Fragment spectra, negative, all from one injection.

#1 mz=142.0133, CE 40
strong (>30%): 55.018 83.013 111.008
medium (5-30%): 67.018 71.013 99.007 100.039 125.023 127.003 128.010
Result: Ranked ion formulas (unconfirmed): C5H4NO4- 0.82. If right, neutral C5H5NO4, [M-H]-. The spectrum may be mixed. RT 0.3 min.

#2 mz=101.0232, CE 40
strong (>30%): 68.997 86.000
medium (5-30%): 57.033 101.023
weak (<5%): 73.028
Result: Tentative composition C4H5O3-. Possibly formed in the source. (p = 0.77). RT 0.3 min.

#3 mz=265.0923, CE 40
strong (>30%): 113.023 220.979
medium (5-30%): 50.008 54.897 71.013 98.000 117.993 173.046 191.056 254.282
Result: Tentative composition C10H17O8-. A better scan would help confirm this. (p = 0.77) The spectrum may be mixed. RT 0.3 min.

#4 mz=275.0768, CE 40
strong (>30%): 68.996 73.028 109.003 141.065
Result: The ion is C11H15O8-. A better scan would help confirm this. (p = 0.94). RT 0.3 min.

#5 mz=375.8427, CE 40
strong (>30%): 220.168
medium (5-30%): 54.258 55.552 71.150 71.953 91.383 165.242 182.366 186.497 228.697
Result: Reads as inorganic or metal-containing ion. A better scan would help confirm this. (p = 0.78). RT 0.3 min.

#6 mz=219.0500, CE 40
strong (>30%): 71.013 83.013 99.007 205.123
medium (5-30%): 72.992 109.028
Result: Tentative composition C8H11O7-. This ion alone may not settle the call. (p = 0.74). RT 0.3 min.

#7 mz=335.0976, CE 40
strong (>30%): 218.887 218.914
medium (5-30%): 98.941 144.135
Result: Tentative composition C13H19O10-. This ion alone may not settle the call. Some main peaks are unassigned, so the spectrum may be mixed. RT 0.3 min.

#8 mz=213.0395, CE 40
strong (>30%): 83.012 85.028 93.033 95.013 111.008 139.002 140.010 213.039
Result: Tentative composition C9H9O6-. (p = 0.76) The spectrum may be mixed. RT 0.3 min.

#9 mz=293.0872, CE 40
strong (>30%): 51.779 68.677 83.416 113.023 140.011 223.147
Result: Tentative composition C11H17O9-. A better scan would help confirm this. Some main peaks are unassigned, so the spectrum may be mixed. RT 0.3 min.

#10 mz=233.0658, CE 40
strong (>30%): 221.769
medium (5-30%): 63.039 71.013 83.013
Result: Tentative composition C9H13O7-. A better scan would help confirm this. The spectrum may be mixed. RT 0.3 min.

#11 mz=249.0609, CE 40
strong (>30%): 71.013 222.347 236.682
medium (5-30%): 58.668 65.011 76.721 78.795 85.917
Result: Tentative composition C9H13O8-. A better scan would help confirm this. Some main peaks are unassigned, so the spectrum may be mixed. RT 0.3 min.

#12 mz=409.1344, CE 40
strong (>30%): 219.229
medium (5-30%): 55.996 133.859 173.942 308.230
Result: Tentative composition C16H25O12-. This ion alone may not settle the call. Some main peaks are unassigned, so the spectrum may be mixed. The spectrum may be mixed. RT 0.3 min.

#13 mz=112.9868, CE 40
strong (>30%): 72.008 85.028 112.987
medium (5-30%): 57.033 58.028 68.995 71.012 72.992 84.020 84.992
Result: Tentative composition C4HO4-. Possibly formed in the source. Some main peaks are unassigned, so the spectrum may be mixed. The spectrum may be mixed. RT 0.3 min.

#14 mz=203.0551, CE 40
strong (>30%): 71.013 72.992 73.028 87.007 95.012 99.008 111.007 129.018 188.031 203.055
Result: Tentative composition C8H11O6-. (p = 0.88). RT 0.3 min.

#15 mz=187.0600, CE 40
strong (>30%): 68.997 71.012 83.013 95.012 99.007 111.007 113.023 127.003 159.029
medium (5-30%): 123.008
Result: Tentative composition C8H11O5-. This ion alone may not settle the call. (p = 0.72) The spectrum may be mixed. RT 0.3 min.

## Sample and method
Organism or sample type: Edwardsiella tarda
Acquired on: Agilent 6470A
Preparation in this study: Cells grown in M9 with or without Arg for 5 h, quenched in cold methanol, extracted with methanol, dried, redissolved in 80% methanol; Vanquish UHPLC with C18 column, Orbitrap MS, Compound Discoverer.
Treatment: exogenous L-arginine
Medium: M9 minimal medium
Strain: ATCC 15947
Time: 5 h
Material: Bacterial cells
Dataset: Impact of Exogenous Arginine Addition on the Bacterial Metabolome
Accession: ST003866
